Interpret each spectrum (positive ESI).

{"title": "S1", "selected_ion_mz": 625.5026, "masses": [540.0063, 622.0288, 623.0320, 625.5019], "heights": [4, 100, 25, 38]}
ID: Composition C35H70NaO7+; not identified further. This ion alone may not settle the call. Much of the strong signal is not assigned to this ion. RT = 6.9 min

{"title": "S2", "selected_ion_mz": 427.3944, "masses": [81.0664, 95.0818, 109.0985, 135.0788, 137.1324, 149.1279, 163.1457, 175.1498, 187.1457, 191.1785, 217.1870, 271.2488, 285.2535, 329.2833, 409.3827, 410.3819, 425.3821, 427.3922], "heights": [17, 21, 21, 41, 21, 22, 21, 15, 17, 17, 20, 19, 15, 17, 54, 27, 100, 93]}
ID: Composition C30H51O+; not identified further. RT = 7.0 min

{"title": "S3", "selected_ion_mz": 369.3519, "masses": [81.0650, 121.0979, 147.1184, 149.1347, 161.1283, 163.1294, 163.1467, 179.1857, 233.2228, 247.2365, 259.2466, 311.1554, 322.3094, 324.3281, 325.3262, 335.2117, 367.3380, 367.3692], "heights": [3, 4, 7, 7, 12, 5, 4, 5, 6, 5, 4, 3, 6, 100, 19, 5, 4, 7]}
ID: Composition C27H45+; not identified further. A better scan would help confirm this. RT = 7.0 min

{"title": "S4", "selected_ion_mz": 716.5165, "masses": [81.0271, 115.1079, 117.0881, 173.1525, 174.1527, 175.1314, 185.1324, 214.1553, 231.1976, 233.1735, 243.1748, 267.2332, 272.1963, 289.2367, 301.2169, 429.2817, 713.5384, 714.5508], "heights": [28, 58, 46, 100, 20, 25, 47, 82, 41, 25, 44, 23, 28, 23, 18, 14, 29, 16], "ion": ["", "", "", "C10H21O2+", "", "C9H19O3+", "C14H17+", "", "", "C12H25O4+", "C17H23O+", "C17H31O2+", "", "C16H33O4+", "C20H29O2+", "", "", ""]}
ID: Best ion formula, uncertain: C35H74NO13+. This spectrum alone may not be enough to confirm it. RT = 7.0 min

{"title": "S5", "selected_ion_mz": 580.5322, "masses": [227.1970, 228.2038, 233.2256, 262.2537, 263.2571, 264.2657, 280.2623, 281.2712, 395.3709, 411.3665, 532.4995, 533.5179, 544.5088, 545.5179, 562.5179, 563.5233, 564.5242, 577.4865], "heights": [5, 5, 5, 100, 20, 5, 9, 5, 5, 6, 10, 6, 23, 10, 94, 27, 9, 5], "ion": ["", "", "C17H29+", "C18H32N+", "", "C18H34N+", "C18H34NO+", "", "", "", "", "", "C36H66NO2+ loss of 2 H2O", "", "C36H68NO3+ loss of H2O", "", "", ""]}
ID: Tentatively the lipid Cer 36:2;O3 (C36H69NO4, [M+H]+). RT = 7.1 min

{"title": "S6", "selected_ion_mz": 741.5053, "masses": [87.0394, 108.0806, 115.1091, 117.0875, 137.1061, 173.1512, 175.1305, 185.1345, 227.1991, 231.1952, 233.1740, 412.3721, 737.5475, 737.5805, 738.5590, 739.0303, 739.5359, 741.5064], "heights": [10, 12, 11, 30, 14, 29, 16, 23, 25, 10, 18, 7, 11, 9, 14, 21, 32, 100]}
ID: Small ions: 108.0806 C7H10N+. RT = 7.2 min

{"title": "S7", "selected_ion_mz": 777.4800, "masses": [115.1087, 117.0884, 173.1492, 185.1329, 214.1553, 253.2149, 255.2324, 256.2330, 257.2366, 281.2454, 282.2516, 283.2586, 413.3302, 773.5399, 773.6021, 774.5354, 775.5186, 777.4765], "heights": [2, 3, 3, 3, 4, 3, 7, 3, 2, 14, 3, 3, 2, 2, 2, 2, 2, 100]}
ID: No confident match or formula. RT = 7.2 min

{"title": "S8", "selected_ion_mz": 538.5207, "masses": [97.0962, 109.1010, 252.2698, 253.1453, 256.2594, 264.2697, 265.2713, 281.3013, 282.2821, 283.2819, 292.3036, 490.4928, 502.4873, 520.5078, 521.5146, 522.5207, 536.2966, 536.4659], "heights": [3, 5, 15, 6, 4, 100, 28, 5, 19, 5, 4, 4, 7, 76, 33, 3, 4, 6], "ion": ["", "C8H13+", "C17H34N+", "", "", "C18H34N+", "", "", "", "", "", "C33H64NO+ loss of CH4O2", "", "C34H66NO2+ loss of H2O", "", "", "", ""]}
ID: Tentatively the lipid Cer 34:1;O2 (C34H67NO3, [M+H]+). RT = 7.3 min

{"title": "S9", "selected_ion_mz": 565.5687, "masses": [253.2030, 264.2677, 265.2686, 281.2955, 282.2806, 283.2835, 299.3063, 300.3105, 309.3251, 310.3119, 311.3127, 312.3190, 327.3437, 328.3614, 546.5157, 547.5312, 563.4957, 565.5677], "heights": [5, 23, 5, 11, 100, 21, 20, 7, 13, 98, 29, 5, 21, 6, 10, 15, 5, 99], "ion": ["", "C18H34N+", "", "C18H37N2+", "C18H36NO+", "", "C18H39N2O+", "", "C20H41N2+", "C20H40NO+", "", "", "", "", "", "", "", "C36H73N2O2+ precursor"]}
ID: Tentatively N-[2-(hexadecanoylamino)ethyl]octadecanamide, CCCCCCCCCCCCCCCCCC(=O)NCCNC(=O)CCCCCCCCCCCCCCC or a related isomer (C36H72N2O2, [M+H]+). A better scan would help confirm this. RT = 7.4 min.
Structure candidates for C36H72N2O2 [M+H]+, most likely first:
- 0.69 N-[2-(hexadecanoylamino)ethyl]octadecanamide, CCCCCCCCCCCCCCCCCC(=O)NCCNC(=O)CCCCCCCCCCCCCCC
- 0.31 other

{"title": "S10", "selected_ion_mz": 565.5667, "masses": [114.0579, 126.0520, 252.2705, 264.2707, 281.2938, 282.2805, 283.2839, 284.2873, 299.3070, 300.3134, 309.3222, 310.3111, 311.3149, 312.3193, 327.3451, 546.5226, 547.5208, 565.5670], "heights": [3, 3, 4, 14, 17, 59, 21, 5, 21, 6, 15, 74, 11, 4, 13, 10, 3, 100], "ion": ["", "", "", "", "C18H37N2+", "C18H36NO+", "", "", "C18H39N2O+", "", "C20H41N2+", "C20H40NO+", "", "", "", "", "", "C36H73N2O2+ precursor"]}
ID: [M+H]+ of C36H72N2O2; probably N-[2-(hexadecanoylamino)ethyl]octadecanamide, CCCCCCCCCCCCCCCCCC(=O)NCCNC(=O)CCCCCCCCCCCCCCC or a near isomer. RT = 7.4 min.
Structure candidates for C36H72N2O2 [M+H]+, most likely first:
- 0.76 N-[2-(hexadecanoylamino)ethyl]octadecanamide, CCCCCCCCCCCCCCCCCC(=O)NCCNC(=O)CCCCCCCCCCCCCCC
- 0.24 other

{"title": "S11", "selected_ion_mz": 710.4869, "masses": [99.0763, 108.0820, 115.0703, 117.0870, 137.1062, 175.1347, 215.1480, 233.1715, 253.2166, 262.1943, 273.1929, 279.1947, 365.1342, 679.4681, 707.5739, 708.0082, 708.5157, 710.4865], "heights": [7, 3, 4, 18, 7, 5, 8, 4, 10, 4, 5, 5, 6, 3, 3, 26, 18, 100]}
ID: Small ions: 108.0820 C7H10N+. RT = 7.4 min

{"title": "S12", "selected_ion_mz": 565.5677, "masses": [135.1084, 227.2030, 264.2711, 281.2967, 282.2796, 283.2838, 299.3058, 300.3087, 301.3073, 309.3260, 310.3115, 311.3119, 312.3196, 327.3373, 328.3408, 546.5172, 563.4713, 565.5656], "heights": [4, 4, 3, 12, 81, 22, 10, 10, 3, 16, 86, 22, 4, 30, 3, 4, 5, 100], "ion": ["", "", "", "C18H37N2+", "C18H36NO+", "", "C18H39N2O+", "", "", "C20H41N2+", "C20H40NO+", "", "", "C20H43N2O+", "", "", "", "C36H73N2O2+ precursor"]}
ID: [M+H]+ of C36H72N2O2; probably N-[2-(hexadecanoylamino)ethyl]octadecanamide, CCCCCCCCCCCCCCCCCC(=O)NCCNC(=O)CCCCCCCCCCCCCCC or a near isomer. RT = 7.4 min.
Structure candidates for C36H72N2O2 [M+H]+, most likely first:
- 0.72 N-[2-(hexadecanoylamino)ethyl]octadecanamide, CCCCCCCCCCCCCCCCCC(=O)NCCNC(=O)CCCCCCCCCCCCCCC
- 0.28 other

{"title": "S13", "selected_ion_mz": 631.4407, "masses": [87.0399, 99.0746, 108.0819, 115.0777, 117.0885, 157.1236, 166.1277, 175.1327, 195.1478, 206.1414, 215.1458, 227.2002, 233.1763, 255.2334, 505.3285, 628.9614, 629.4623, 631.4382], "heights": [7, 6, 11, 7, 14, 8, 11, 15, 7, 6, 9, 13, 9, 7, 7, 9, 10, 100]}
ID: Small ions: 108.0819 C7H10N+. RT = 7.4 min

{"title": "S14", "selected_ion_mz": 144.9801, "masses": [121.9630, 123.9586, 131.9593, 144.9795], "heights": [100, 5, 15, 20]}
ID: Reads as inorganic or metal-containing ion. A better scan would help confirm this. RT = 7.5 min

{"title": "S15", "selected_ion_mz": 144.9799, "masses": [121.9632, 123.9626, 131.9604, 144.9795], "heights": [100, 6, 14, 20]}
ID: Reads as inorganic or metal-containing ion. A better scan would help confirm this. RT = 7.5 min

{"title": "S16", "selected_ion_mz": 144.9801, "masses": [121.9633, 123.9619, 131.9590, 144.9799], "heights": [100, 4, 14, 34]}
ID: Reads as inorganic or metal-containing ion. A better scan would help confirm this. RT = 7.5 min

{"title": "S17", "selected_ion_mz": 369.3850, "masses": [103.1188, 322.3077, 324.3276, 325.3322, 326.3353, 367.3647, 369.3857], "heights": [2, 5, 63, 11, 2, 4, 100], "ion": ["", "", "C21H42NO+ loss of C2H7N", "", "", "", "C23H49N2O+ precursor"]}
ID: Tentatively Stearamidopropyl dimethylamine, CCCCCCCCCCCCCCCCCC(=O)NCCCN(C)C or a related isomer (C23H48N2O, [M+H]+). A better scan would help confirm this. RT = 7.5 min.
Structure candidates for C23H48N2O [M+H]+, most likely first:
- 0.63 Stearamidopropyl dimethylamine, CCCCCCCCCCCCCCCCCC(=O)NCCCN(C)C
- 0.05 N-[3-(dimethylamino)propyl]-16-methylheptadecanamide, CC(C)CCCCCCCCCCCCCCC(=O)NCCCN(C)C
- 0.32 other

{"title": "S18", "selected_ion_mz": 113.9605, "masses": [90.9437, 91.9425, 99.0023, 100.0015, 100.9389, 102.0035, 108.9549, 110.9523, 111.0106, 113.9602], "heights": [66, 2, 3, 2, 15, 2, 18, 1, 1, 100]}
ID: Reads as inorganic or metal-containing ion. RT = 7.5 min

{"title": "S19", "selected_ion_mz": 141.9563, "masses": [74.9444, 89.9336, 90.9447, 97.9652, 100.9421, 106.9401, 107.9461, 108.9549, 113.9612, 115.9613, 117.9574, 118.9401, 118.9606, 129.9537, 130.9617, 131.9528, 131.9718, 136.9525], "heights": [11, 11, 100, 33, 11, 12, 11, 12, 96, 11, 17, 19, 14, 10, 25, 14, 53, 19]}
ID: Reads as inorganic or metal-containing ion. RT = 7.5 min

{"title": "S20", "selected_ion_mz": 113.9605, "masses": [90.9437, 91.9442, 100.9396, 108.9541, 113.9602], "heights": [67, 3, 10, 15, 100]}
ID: Reads as inorganic or metal-containing ion. RT = 7.6 min

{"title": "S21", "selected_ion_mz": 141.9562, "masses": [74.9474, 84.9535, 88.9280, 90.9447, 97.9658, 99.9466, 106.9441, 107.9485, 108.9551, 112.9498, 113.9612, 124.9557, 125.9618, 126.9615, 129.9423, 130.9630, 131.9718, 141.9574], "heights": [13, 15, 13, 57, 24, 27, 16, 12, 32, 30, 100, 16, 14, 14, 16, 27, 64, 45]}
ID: Reads as inorganic or metal-containing ion. RT = 7.6 min

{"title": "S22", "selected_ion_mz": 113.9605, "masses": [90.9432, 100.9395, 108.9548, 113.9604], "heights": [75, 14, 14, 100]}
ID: Reads as inorganic or metal-containing ion. RT = 7.6 min

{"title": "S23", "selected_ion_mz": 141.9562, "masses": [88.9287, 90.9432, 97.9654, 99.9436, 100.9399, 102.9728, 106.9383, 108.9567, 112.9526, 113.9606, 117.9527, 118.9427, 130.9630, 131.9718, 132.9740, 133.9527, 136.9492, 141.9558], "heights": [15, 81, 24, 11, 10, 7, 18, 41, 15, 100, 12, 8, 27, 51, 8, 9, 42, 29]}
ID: Reads as inorganic or metal-containing ion. RT = 7.6 min

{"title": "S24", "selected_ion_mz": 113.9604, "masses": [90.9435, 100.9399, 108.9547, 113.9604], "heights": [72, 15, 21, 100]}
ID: Reads as inorganic or metal-containing ion. RT = 7.6 min

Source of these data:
Source: Homo sapiens
Instrument: maXis
Sample metadata: clinical group: healthy; material: skin
Dataset: DrugMetabolism
Keywords: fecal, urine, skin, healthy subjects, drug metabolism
